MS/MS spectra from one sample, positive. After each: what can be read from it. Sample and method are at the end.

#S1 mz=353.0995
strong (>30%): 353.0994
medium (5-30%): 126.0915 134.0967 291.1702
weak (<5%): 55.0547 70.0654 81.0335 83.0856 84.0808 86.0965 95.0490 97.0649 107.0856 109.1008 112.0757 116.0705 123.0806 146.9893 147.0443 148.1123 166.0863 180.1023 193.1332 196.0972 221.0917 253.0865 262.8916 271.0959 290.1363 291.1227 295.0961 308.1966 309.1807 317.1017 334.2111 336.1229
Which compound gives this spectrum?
Fragments with one fitting formula: 148.1123 C10H14N+, 134.0967 C9H12N+, 126.0915 C7H12NO+, 123.0806 C8H11O+, 116.0705 C5H10NO2+, 112.0757 C6H10NO+, 109.1008 C8H13+, 107.0856 C8H11+, 97.0649 C6H9O+, 86.0965 C5H12N+, 84.0808 C5H10N+, 83.0856 C6H11+, 81.0335 C5H5O+, 70.0654 C4H8N+, 55.0547 C4H7+. RT = 3.0 min

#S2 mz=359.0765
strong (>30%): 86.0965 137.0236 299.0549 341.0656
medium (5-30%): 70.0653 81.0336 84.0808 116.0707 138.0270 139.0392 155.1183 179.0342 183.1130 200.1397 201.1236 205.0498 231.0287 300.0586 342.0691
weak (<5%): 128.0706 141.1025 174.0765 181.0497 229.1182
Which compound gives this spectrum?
Ranked ion formulas (unconfirmed): C11H15N6O6S+ (score 0.22, explains 83%). Precursor loses H2O to 341.0656, C2H4O2 to 299.0549. Fragments with one fitting formula: 155.1183 C8H15N2O+, 139.0392 C7H7O3+, 116.0707 C5H10NO2+, 86.0965 C5H12N+, 84.0808 C5H10N+, 81.0336 C5H5O+, 70.0653 C4H8N+. RT = 2.6 min

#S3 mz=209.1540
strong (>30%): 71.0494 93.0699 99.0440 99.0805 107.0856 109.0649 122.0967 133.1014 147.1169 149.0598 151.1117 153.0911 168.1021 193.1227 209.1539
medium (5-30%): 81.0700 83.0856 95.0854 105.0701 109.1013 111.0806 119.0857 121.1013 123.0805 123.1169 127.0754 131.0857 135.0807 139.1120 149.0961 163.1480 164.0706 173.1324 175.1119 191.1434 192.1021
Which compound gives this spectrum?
Ion C13H21O2+, likely [M+H]+ of C13H20O2; structure open. RT = 2.5 min.
Assigned peaks: m/z 71.0494 C4H7O+ (loss of C9H14O); m/z 81.0700 C6H9+ (loss of C7H12O2); m/z 83.0856 C6H11+ (loss of C7H10O2); m/z 93.0699 C7H9+ (loss of C6H12O2); m/z 95.0854 C7H11+ (loss of C6H10O2); m/z 99.0440 C5H7O2+ (loss of C8H14); m/z 99.0805 C6H11O+ (loss of C7H10O); m/z 105.0701 C8H9+ (loss of C5H12O2); m/z 107.0856 C8H11+ (loss of C5H10O2); m/z 109.0649 C7H9O+ (loss of C6H12O); m/z 109.1013 C8H13+ (loss of C5H8O2); m/z 111.0806 C7H11O+ (loss of C6H10O); m/z 119.0857 C9H11+ (loss of C4H10O2); m/z 121.1013 C9H13+ (loss of C4H8O2); m/z 123.0805 C8H11O+ (loss of C5H10O); m/z 123.1169 C9H15+ (loss of C4H6O2); m/z 127.0754 C7H11O2+ (loss of C6H10); m/z 131.0857 C10H11+ (loss of C3H10O2); m/z 133.1014 C10H13+ (loss of C3H8O2); m/z 135.0807 C9H11O+ (loss of C4H10O); m/z 139.1120 C9H15O+ (loss of C4H6O); m/z 147.1169 C11H15+ (loss of C2H6O2); m/z 149.0961 C10H13O+ (loss of C3H8O); m/z 151.1117 C10H15O+ (loss of C3H6O); m/z 153.0911 C9H13O2+ (loss of C4H8); m/z 163.1480 C12H19+ (loss of CH2O2); m/z 173.1324 C13H17+ (loss of 2 H2O); m/z 175.1119 C12H15O+ (loss of CH6O); m/z 191.1434 C13H19O+ (loss of H2O); m/z 193.1227 C12H17O2+ (loss of CH4); m/z 209.1539 C13H21O2+ (precursor)

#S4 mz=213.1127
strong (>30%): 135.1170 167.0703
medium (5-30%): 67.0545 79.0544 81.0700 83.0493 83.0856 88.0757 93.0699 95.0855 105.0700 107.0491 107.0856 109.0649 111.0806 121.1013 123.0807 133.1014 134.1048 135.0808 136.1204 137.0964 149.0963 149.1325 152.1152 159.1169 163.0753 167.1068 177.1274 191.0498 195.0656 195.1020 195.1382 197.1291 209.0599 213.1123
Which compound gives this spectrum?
Ion C11H17O4+, likely [M+H]+ of C11H16O4; structure open. RT = 2.6 min.
Chance of each structure for C11H16O4 [M+H]+: 4-(3-hydroxypropyl)-2,6-dimethoxyphenol, COc1cc(CCCO)cc(OC)c1O (0.15); none of these (0.85)
Assigned peaks: m/z 67.0545 C5H7+ (loss of C6H10O4); m/z 79.0544 C6H7+ (loss of C5H10O4); m/z 81.0700 C6H9+ (loss of C5H8O4); m/z 83.0493 C5H7O+ (loss of C6H10O3); m/z 83.0856 C6H11+ (loss of C5H6O4); m/z 93.0699 C7H9+ (loss of C4H8O4); m/z 95.0855 C7H11+ (loss of C4H6O4); m/z 105.0700 C8H9+ (loss of C3H8O4); m/z 107.0491 C7H7O+ (loss of C4H10O3); m/z 107.0856 C8H11+ (loss of C3H6O4); m/z 109.0649 C7H9O+ (loss of C4H8O3); m/z 111.0806 C7H11O+ (loss of C4H6O3); m/z 121.1013 C9H13+ (loss of C2H4O4); m/z 123.0807 C8H11O+ (loss of C3H6O3); m/z 133.1014 C10H13+ (loss of CH4O4); m/z 135.0808 C9H11O+ (loss of C2H6O3); m/z 135.1170 C10H15+ (loss of CH2O4); m/z 137.0964 C9H13O+ (loss of C2H4O3); m/z 149.0963 C10H13O+ (loss of CH2O2 + H2O); m/z 163.0753 C10H11O2+ (loss of CH6O2); m/z 167.0703 C9H11O3+ (loss of C2H6O); m/z 167.1068 C10H15O2+ (loss of CH2O2); m/z 195.1020 C11H15O3+ (loss of H2O); m/z 213.1123 C11H17O4+ (precursor)

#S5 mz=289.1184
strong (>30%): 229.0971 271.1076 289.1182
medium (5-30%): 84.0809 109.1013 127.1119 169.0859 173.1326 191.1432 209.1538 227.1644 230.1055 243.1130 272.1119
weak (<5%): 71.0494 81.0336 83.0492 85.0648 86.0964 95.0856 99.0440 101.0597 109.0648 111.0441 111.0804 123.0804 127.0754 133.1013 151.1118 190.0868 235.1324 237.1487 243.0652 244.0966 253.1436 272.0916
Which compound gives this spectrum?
Ion C15H17N2O4+, likely [M+H]+ of C15H16N2O4; structure open. RT = 2.7 min.
Assigned peaks: m/z 71.0494 C4H7O+; m/z 81.0336 C5H5O+; m/z 83.0492 C5H7O+; m/z 84.0809 C5H10N+; m/z 85.0648 C5H9O+; m/z 86.0964 C5H12N+; m/z 95.0856 C7H11+ (loss of C8H6N2O4); m/z 99.0440 C5H7O2+ (loss of C10H10N2O2); m/z 101.0597 C5H9O2+ (loss of C10H8N2O2); m/z 109.0648 C7H9O+ (loss of C8H8N2O3); m/z 109.1013 C8H13+ (loss of C7H4N2O4); m/z 111.0441 C6H7O2+ (loss of C9H10N2O2); m/z 111.0804 C7H11O+ (loss of C8H6N2O3); m/z 123.0804 C8H11O+ (loss of C7H6N2O3); m/z 127.0754 C7H11O2+ (loss of C8H6N2O2); m/z 133.1013 C10H13+ (loss of C5H4N2O4); m/z 169.0859 C9H13O3+ (loss of C6H4N2O); m/z 173.1326 C13H17+ (loss of C2N2O4); m/z 190.0868 C11H12NO2+ (loss of C4H5NO2); m/z 229.0971 C13H13N2O2+ (loss of C2H4O2); m/z 230.1055 C13H14N2O2+•; m/z 243.0652 C14H11O4+ (loss of CH6N2); m/z 243.1130 C14H15N2O2+ (loss of CH2O2); m/z 244.0966 C14H14NO3+ (loss of CH3NO); m/z 271.1076 C15H15N2O3+ (loss of H2O); m/z 272.0916 C15H14NO4+ (loss of NH3); m/z 289.1182 C15H17N2O4+ (precursor)

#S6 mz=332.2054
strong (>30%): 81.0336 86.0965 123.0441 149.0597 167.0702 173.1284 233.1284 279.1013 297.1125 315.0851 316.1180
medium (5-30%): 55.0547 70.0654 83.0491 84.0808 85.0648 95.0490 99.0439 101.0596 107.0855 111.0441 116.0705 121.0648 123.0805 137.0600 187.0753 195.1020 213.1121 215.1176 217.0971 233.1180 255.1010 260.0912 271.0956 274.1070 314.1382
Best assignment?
Fragments with one fitting formula: 123.0805 C8H11O+, 123.0441 C7H7O2+, 121.0648 C8H9O+, 116.0705 C5H10NO2+, 111.0441 C6H7O2+, 107.0855 C8H11+, 86.0965 C5H12N+, 85.0648 C5H9O+, 84.0808 C5H10N+, 83.0491 C5H7O+, 81.0336 C5H5O+, 70.0654 C4H8N+, 55.0547 C4H7+. RT = 2.6 min

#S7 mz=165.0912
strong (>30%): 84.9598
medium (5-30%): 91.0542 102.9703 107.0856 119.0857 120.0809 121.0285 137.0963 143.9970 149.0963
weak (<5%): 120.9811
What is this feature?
Precursor loses CH2O2 to 119.0857. Fragments with one fitting formula: 149.0963 C10H13O+, 137.0963 C9H13O+, 120.0809 C8H10N+, 119.0857 C9H11+, 107.0856 C8H11+, 91.0542 C7H7+. RT = 2.7 min

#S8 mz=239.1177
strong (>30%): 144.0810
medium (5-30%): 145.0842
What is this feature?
Tentative composition C15H15N2O+. RT = 2.5 min.
Chance of each structure for C15H14N2O [M+H]+: O=c1ccccn1CCc1c[nH]c2ccccc12 (in silico) (0.11); 1-[2-(1H-indol-3-yl)ethyl]pyrrole-2-carbaldehyde, O=Cc1cccn1CCc1c[nH]c2ccccc12 (0.05); none of these (0.84)
Assigned peaks: m/z 144.0810 C10H10N+ (loss of C5H5NO)

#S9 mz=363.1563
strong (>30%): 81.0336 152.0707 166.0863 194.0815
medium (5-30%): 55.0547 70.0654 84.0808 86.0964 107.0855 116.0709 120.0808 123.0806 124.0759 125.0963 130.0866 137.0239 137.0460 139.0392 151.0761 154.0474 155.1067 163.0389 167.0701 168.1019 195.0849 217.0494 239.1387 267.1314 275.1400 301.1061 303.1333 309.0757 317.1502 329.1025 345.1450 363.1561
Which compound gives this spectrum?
Tentative composition C18H23N2O6+. RT = 2.7 min.
Assigned peaks: m/z 55.0547 C4H7+; m/z 70.0654 C4H8N+; m/z 81.0336 C5H5O+; m/z 84.0808 C5H10N+; m/z 86.0964 C5H12N+; m/z 107.0855 C8H11+; m/z 116.0709 C5H10NO2+; m/z 120.0808 C8H10N+; m/z 123.0806 C8H11O+; m/z 124.0759 C7H10NO+; m/z 125.0963 C8H13O+; m/z 130.0866 C6H12NO2+; m/z 137.0239 C7H5O3+; m/z 139.0392 C7H7O3+; m/z 151.0761 C9H11O2+; m/z 152.0707 C8H10NO2+; m/z 155.1067 C9H15O2+; m/z 163.0389 C9H7O3+; m/z 166.0863 C9H12NO2+ (loss of C9H11NO4); m/z 167.0701 C9H11O3+ (loss of C9H12N2O3); m/z 168.1019 C9H14NO2+ (loss of C9H9NO4); m/z 194.0815 C10H12NO3+ (loss of C8H11NO3); m/z 217.0494 C12H9O4+ (loss of C6H14N2O2); m/z 239.1387 C12H19N2O3+ (loss of C6H4O3); m/z 275.1400 C15H19N2O3+ (loss of C3H4O3); m/z 301.1061 C17H17O5+ (loss of CH6N2O); m/z 303.1333 C16H19N2O4+ (loss of C2H4O2); m/z 317.1502 C17H21N2O4+ (loss of CH2O2); m/z 345.1450 C18H21N2O5+ (loss of H2O); m/z 363.1561 C18H23N2O6+ (precursor)

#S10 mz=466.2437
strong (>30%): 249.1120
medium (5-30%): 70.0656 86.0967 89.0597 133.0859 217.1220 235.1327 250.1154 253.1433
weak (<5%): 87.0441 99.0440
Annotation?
Ion C24H36NO8+, likely [M+NH4]+ of C24H32O8; structure open. RT = 2.8 min.
Assigned peaks: m/z 87.0441 C4H7O2+; m/z 89.0597 C4H9O2+; m/z 99.0440 C5H7O2+; m/z 133.0859 C6H13O3+; m/z 217.1220 C14H17O2+; m/z 235.1327 C14H19O3+; m/z 249.1120 C14H17O4+; m/z 253.1433 C14H21O4+

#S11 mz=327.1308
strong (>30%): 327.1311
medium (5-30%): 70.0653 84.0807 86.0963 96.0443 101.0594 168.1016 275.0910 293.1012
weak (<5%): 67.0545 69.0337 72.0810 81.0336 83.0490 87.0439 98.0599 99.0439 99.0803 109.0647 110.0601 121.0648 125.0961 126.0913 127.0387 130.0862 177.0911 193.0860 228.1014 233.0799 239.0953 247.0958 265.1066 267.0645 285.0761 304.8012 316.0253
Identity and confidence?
Fragments with one fitting formula: 125.0961 C8H13O+, 110.0601 C6H8NO+, 87.0439 C4H7O2+, 86.0963 C5H12N+, 84.0807 C5H10N+, 81.0336 C5H5O+, 72.0810 C4H10N+, 70.0653 C4H8N+, 69.0337 C4H5O+, 67.0545 C5H7+. RT = 2.6 min

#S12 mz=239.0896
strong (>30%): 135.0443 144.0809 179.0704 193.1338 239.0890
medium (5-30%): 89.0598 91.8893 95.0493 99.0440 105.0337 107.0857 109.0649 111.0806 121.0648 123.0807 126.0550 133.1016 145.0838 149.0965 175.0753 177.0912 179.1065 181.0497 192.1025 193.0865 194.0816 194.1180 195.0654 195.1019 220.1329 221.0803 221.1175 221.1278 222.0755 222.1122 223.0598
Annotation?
Tentative composition C10H16NaO5+. This ion alone may not settle the call. RT = 2.6 min

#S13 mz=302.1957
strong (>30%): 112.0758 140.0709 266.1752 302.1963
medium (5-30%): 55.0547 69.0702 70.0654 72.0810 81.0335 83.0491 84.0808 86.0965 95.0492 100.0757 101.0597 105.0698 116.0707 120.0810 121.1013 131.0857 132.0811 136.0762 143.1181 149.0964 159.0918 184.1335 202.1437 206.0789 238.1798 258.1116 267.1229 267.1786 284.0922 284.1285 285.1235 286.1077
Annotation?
Tentative composition C15H28NO5+. A better scan would help confirm this. RT = 2.5 min.
Assigned peaks: m/z 55.0547 C4H7+; m/z 69.0702 C5H9+; m/z 81.0335 C5H5O+; m/z 83.0491 C5H7O+; m/z 95.0492 C6H7O+; m/z 101.0597 C5H9O2+; m/z 105.0698 C8H9+ (loss of C7H19NO5); m/z 121.1013 C9H13+ (loss of C6H15NO5); m/z 131.0857 C10H11+ (loss of C5H17NO5); m/z 149.0964 C10H13O+ (loss of C5H15NO4); m/z 184.1335 C10H18NO2+ (loss of C5H10O3); m/z 202.1437 C10H20NO3+ (loss of C5H8O2); m/z 238.1798 C14H24NO2+ (loss of CH2O2 + H2O); m/z 266.1752 C15H24NO3+ (loss of 2 H2O); m/z 302.1963 C15H28NO5+ (precursor)

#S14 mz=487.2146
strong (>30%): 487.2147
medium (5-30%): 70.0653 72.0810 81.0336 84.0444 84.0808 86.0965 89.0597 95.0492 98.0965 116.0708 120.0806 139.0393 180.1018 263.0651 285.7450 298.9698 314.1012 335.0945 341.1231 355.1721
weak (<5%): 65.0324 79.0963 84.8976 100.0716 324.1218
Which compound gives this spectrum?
Precursor loses C5H8O4 to 355.1721. Fragments with one fitting formula: 139.0393 C7H7O3+, 120.0806 C8H10N+, 116.0708 C5H10NO2+, 98.0965 C6H12N+, 95.0492 C6H7O+, 89.0597 C4H9O2+, 86.0965 C5H12N+, 84.0808 C5H10N+, 84.0444 C4H6NO+, 81.0336 C5H5O+, 72.0810 C4H10N+, 70.0653 C4H8N+. RT = 2.8 min

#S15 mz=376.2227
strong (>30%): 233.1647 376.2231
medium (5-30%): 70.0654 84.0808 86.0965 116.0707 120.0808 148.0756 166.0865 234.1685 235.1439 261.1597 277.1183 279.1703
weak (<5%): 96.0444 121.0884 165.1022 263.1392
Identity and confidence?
Ion C20H30N3O4+, likely [M+H]+ of C20H29N3O4; structure open. RT = 2.6 min.
Chance of each structure for C20H29N3O4 [M+H]+: Phe-Ile-Pro, CCC(C)C(NC(=O)C(N)Cc1ccccc1)C(=O)N1CCCC1C(=O)O (0.05); Leu-Phe-Pro, CC(C)CC(N)C(=O)NC(Cc1ccccc1)C(=O)N1CCCC1C(=O)O (0.04); Phe-Leu-Pro, CC(C)CC(NC(=O)C(N)Cc1ccccc1)C(=O)N1CCCC1C(=O)O (0.04); Ile-Phe-Pro, CCC(C)C(N)C(=O)NC(Cc1ccccc1)C(=O)N1CCCC1C(=O)O (0.04); none of these (0.83)
Assigned peaks: m/z 70.0654 C4H8N+; m/z 84.0808 C5H10N+; m/z 86.0965 C5H12N+; m/z 96.0444 C5H6NO+; m/z 116.0707 C5H10NO2+; m/z 120.0808 C8H10N+; m/z 148.0756 C9H10NO+; m/z 165.1022 C9H13N2O+; m/z 166.0865 C9H12NO2+; m/z 233.1647 C14H21N2O+ (loss of C6H9NO3); m/z 235.1439 C13H19N2O2+ (loss of C7H11NO2); m/z 261.1597 C15H21N2O2+ (loss of C5H9NO2); m/z 263.1392 C14H19N2O3+ (loss of C6H11NO); m/z 277.1183 C14H17N2O4+ (loss of C6H13N); m/z 279.1703 C15H23N2O3+ (loss of C5H7NO); m/z 376.2231 C20H30N3O4+ (precursor)

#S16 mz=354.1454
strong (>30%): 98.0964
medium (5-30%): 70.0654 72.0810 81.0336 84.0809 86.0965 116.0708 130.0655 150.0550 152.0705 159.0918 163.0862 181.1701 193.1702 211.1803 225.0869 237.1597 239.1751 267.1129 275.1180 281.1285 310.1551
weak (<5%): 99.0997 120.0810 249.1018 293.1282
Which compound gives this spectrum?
Tentative composition C19H20N3O4+. RT = 2.5 min.
Chance of each structure for C19H19N3O4 [M+H]+: Cc1ncc(CO)c(C2NC(C(=O)O)Cc3c2[nH]c2ccccc32)c1O (0.44); none of these (0.56)
Assigned peaks: m/z 70.0654 C4H8N+; m/z 72.0810 C4H10N+; m/z 81.0336 C5H5O+; m/z 84.0809 C5H10N+; m/z 86.0965 C5H12N+; m/z 98.0964 C6H12N+; m/z 116.0708 C5H10NO2+; m/z 120.0810 C8H10N+; m/z 130.0655 C9H8N+; m/z 150.0550 C8H8NO2+; m/z 152.0705 C8H10NO2+; m/z 159.0918 C10H11N2+ (loss of C9H9NO4); m/z 163.0862 C9H11N2O+ (loss of C10H9NO3); m/z 225.0869 C10H13N2O4+ (loss of C9H7N); m/z 249.1018 C16H13N2O+ (loss of C3H7NO3); m/z 267.1129 C16H15N2O2+ (loss of C3H5NO2); m/z 275.1180 C18H15N2O+ (loss of CH5NO3); m/z 281.1285 C17H17N2O2+ (loss of C2H3NO2); m/z 293.1282 C18H17N2O2+ (loss of CH3NO2); m/z 310.1551 C18H20N3O2+ (loss of CO2)

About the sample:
Species: Homo sapiens
Instrument: Q Exactive
Study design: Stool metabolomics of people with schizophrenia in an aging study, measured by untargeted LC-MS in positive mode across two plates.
Material: stool
Method: positive mode, Q Exactive
Clinical group: schizophrenia
Title: Schizophrenia and aging study
